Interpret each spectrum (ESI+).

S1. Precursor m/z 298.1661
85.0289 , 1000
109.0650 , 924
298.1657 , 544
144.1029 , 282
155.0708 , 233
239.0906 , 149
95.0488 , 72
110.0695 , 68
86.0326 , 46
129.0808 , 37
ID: Low-mass fragments fit 155.0708 C8H11O3+, 109.0650 C7H9O+, 85.0289 C4H5O2+. Tentative formulas, best first: C15H24NO5+, score 0.42. tR 216 s.

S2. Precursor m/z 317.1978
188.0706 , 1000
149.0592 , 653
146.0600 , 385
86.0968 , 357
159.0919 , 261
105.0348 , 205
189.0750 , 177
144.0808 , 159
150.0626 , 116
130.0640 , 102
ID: Low-mass fragments fit 159.0919 C10H11N2+, 144.0808 C10H10N+, 86.0968 C5H12N+. tR 216 s.

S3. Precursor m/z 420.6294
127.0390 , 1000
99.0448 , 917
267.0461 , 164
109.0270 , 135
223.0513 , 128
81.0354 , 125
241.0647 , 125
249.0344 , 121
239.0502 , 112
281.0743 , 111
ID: Low-mass fragments fit 127.0390 C6H7O3+, 99.0448 C5H7O2+. tR 218 s.

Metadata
Source given for the study: food metagenome
Instrument: maXis
Sample: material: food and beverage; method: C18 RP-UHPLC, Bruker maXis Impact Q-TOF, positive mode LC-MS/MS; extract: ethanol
Project: Global Foodomics dataset 3500
Repository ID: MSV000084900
